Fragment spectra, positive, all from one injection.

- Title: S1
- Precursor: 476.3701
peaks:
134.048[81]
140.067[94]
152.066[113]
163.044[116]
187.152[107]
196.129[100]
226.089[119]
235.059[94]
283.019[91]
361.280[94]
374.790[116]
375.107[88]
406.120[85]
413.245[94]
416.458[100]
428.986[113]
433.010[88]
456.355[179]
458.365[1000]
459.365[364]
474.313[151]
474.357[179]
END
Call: Best ion formula, uncertain: C29H50NO4+. A better scan would help confirm this. Some main peaks are unassigned, so the spectrum may be mixed. RT 227 s.

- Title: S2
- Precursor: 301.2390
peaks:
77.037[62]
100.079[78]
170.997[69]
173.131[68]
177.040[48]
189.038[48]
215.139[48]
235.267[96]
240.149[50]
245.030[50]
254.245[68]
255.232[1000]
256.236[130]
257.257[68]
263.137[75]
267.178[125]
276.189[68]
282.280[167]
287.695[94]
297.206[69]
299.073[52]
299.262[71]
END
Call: Best ion formula, uncertain: C17H33O4+. A better scan would help confirm this. RT 326 s.
Fragment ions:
255.232 = C16H31O2+ (CH2O2 lost)
77.037 = C6H5+

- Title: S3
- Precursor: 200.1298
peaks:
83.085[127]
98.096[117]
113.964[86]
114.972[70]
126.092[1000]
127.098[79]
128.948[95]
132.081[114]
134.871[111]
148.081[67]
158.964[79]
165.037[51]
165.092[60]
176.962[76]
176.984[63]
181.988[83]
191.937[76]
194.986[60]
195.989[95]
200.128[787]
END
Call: Best ion formula, uncertain: C10H18NO3+. RT 193 s.
Fragment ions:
200.128 = precursor
132.081 = C9H10N+ (CH8O3 lost)
126.092 = C7H12NO+ (C3H6O2 lost)
98.096 = C6H12N+
83.085 = C6H11+
Candidates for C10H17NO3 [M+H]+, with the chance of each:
ethyl 2-(2-oxopyrrolidin-1-yl)butanoate, CCOC(=O)C(CC)N1CCCC1=O, p=0.35
something else, p=0.65

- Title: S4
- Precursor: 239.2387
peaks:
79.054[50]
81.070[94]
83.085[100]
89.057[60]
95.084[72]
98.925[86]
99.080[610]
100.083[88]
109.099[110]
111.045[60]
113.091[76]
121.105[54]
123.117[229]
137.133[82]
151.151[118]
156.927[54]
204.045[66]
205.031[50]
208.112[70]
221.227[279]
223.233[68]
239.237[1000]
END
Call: Best ion formula, uncertain: C16H31O+. A better scan would help confirm this. RT 362 s.
Fragment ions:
239.237 = precursor
221.227 = C16H29+ (H2O lost)
137.133 = C10H17+
123.117 = C9H15+
99.080 = C6H11O+
83.085 = C6H11+
81.070 = C6H9+
79.054 = C6H7+

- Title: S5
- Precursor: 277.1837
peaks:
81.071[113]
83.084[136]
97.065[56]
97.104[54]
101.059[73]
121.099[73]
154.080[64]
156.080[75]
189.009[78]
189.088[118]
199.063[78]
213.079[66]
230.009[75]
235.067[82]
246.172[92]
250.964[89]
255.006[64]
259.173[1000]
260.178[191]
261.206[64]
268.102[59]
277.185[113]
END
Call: Likely formula C14H28O3S ([M+H]+, ion C14H29O3S+). RT 261 s.
Fragment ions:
277.185 = precursor
259.173 = C14H27O2S+ (H2O lost)
101.059 = C5H9O2+
97.065 = C6H9O+
83.084 = C6H11+
81.071 = C6H9+

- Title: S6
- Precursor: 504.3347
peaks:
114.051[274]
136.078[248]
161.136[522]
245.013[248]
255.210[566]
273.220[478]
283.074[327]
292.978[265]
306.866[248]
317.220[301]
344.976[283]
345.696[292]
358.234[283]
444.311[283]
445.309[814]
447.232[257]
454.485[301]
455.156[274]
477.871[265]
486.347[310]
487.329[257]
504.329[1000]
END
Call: Best ion formula, uncertain: C29H46NO6+. A better scan would help confirm this. Some main peaks are unassigned, so the spectrum may be mixed. RT 253 s.

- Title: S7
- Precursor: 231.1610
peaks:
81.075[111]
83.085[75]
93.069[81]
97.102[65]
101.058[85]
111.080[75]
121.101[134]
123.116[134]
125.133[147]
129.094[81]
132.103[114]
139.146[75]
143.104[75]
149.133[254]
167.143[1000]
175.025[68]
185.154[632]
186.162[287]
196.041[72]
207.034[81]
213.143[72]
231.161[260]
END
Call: Likely formula C12H22O4 ([M+H]+, ion C12H23O4+). RT 242 s.
Fragment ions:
231.161 = precursor
185.154 = C11H21O2+ (CH2O2 lost)
167.143 = C11H19O+ (CH2O2 + H2O lost)
149.133 = C11H17+ (CH6O4 lost)
125.133 = C9H17+
123.116 = C9H15+
121.101 = C9H13+
111.080 = C7H11O+
97.102 = C7H13+
93.069 = C7H9+
83.085 = C6H11+

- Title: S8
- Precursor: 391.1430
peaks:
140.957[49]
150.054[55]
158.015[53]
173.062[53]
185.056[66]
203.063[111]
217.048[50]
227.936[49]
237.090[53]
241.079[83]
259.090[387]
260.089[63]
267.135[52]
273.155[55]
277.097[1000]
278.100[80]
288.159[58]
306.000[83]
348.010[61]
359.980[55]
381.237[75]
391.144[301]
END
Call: Candidate ion formulas, none certain: C18H23N4O4S+ 0.19. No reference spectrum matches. RT 200 s.

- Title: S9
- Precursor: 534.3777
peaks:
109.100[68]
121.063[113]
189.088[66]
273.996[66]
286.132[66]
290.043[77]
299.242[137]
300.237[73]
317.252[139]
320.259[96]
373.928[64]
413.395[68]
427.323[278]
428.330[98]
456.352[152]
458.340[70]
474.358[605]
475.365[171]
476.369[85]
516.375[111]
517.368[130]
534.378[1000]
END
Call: Best ion formula, uncertain: C31H52NO6+. A better scan would help confirm this. RT 243 s.

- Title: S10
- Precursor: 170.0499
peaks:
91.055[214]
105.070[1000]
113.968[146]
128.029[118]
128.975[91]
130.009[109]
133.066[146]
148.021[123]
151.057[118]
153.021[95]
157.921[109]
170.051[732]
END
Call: Small ions: 105.070 C8H9+, 91.055 C7H7+. Possible markers: 91.055 (benzyl or tropylium). Formula: undetermined. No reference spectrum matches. RT 199 s.

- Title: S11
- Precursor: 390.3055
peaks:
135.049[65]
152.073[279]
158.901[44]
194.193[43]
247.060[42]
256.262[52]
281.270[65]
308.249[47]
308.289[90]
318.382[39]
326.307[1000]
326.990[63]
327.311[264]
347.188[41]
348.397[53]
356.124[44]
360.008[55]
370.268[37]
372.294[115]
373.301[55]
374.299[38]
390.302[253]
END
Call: Losses from the precursor: H2O to 372.294. Candidate ion formulas, none certain: C21H44NO3S+ 0.23. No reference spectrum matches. RT 365 s.

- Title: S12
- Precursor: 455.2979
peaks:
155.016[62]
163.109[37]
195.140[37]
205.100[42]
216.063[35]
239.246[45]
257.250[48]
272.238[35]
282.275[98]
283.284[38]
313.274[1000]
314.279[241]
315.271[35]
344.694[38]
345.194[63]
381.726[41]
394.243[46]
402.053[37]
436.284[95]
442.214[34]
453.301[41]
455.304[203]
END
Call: Best ion formula, uncertain: C21H45NO7P+. The selected precursor is its M+1 isotope peak. RT 351 s.

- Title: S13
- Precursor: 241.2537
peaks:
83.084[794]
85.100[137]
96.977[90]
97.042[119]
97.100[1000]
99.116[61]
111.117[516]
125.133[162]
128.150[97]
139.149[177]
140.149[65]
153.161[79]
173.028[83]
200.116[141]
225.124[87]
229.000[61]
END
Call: Small ions: 139.149 C10H19+, 125.133 C9H17+, 111.117 C8H15+, 99.116 C7H15+. Formula: undetermined. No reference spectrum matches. RT 350 s.

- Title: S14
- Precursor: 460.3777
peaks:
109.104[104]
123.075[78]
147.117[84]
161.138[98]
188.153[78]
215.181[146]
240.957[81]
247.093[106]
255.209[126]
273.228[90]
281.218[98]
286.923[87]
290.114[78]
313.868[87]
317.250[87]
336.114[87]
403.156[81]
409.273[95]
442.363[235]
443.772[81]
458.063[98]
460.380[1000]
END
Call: Best ion formula, uncertain: C29H50NO3+. RT 250 s.

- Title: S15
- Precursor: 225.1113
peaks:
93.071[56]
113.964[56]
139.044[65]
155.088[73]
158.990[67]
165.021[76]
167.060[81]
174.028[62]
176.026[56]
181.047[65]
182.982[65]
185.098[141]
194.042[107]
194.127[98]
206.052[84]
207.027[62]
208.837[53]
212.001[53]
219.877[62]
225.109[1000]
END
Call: Best ion formula, uncertain: C10H18NaO4+. Another ion of the same compound would help confirm this. RT 201 s.

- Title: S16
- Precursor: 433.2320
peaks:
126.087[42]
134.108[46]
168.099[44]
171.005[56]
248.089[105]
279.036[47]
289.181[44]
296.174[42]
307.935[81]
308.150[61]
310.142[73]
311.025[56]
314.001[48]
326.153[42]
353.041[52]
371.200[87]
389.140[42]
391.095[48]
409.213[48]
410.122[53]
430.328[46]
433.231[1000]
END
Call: Best ion formula, uncertain: C21H34N2NaO6+. Another ion of the same compound would help confirm this. RT 216 s.

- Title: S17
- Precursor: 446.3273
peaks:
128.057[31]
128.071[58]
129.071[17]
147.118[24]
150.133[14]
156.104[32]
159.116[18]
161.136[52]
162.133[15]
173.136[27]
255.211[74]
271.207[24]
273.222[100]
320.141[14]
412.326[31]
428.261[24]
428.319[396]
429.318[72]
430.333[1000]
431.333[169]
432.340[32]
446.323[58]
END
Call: Composition C27H44NO4+; not identified further. RT 225 s.

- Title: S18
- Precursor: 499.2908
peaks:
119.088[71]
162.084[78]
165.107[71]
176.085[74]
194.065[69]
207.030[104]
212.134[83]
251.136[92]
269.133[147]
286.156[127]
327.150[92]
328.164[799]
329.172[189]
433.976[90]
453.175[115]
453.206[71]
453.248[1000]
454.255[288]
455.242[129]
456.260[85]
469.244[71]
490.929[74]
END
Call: Losses from the precursor: C2H6O to 453.248. Formula: undetermined. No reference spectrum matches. RT 209 s.

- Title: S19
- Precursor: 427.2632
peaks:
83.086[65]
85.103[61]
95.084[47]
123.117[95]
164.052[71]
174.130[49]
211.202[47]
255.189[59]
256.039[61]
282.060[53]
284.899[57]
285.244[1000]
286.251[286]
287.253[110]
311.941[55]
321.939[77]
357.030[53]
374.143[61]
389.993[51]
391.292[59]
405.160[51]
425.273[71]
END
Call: Small ions: 123.117 C9H15+, 83.086 C6H11+. Candidate ion formulas, none certain: C22H39N2O4S+ 0.09. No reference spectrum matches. RT 307 s.

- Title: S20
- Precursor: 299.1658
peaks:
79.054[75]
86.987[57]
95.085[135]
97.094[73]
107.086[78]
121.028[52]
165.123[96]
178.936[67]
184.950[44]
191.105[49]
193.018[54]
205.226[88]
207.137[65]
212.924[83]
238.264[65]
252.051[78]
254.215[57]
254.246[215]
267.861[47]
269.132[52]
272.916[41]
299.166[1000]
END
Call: Best ion formula, uncertain: C14H28NaO3S+. Another ion of the same compound would help confirm this. RT 260 s.

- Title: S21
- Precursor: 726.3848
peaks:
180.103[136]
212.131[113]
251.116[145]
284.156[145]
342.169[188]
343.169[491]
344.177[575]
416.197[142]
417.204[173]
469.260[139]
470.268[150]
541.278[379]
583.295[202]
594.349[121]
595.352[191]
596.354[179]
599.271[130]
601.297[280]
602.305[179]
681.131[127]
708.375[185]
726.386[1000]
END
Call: Losses from the precursor: H2O to 708.375. Candidate ion formulas, none certain: C40H56NO11+ 0.52. Top candidate: [M+H]+ of C40H55NO11. Assuming C40H56NO11+: main product ions: 708.375 C40H54NO10+, 601.297 C33H45O10+, 541.278 C31H41O8+, 470.268 C31H36NO3+, 469.260 C28H37O6+, 417.204 C27H29O4+, 343.169 C24H23O2+, 342.169 C20H24NO4+, 180.103 C10H14NO2+. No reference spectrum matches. RT 272 s.

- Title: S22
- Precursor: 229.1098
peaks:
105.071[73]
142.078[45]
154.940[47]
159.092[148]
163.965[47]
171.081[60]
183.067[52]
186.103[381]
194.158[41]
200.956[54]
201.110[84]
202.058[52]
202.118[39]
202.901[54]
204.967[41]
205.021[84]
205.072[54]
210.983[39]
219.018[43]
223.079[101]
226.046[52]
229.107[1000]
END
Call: Losses from the precursor: HNCO to 186.103, C2H6O to 183.067. Small ions: 159.092 C10H11N2+, 105.071 C8H9+. Possible markers: 159.092 (tryptophan immonium). Formula: undetermined. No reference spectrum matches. RT 195 s.

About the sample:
Source: Homo sapiens
MS platform: impact
Sample: extract: ethanol-water (9:1); time: day 18; material: feces; method: C18 reverse phase, ESI positive, Maxis Impact HD; clinical group: healthy
Dataset: Malawi Legume Study
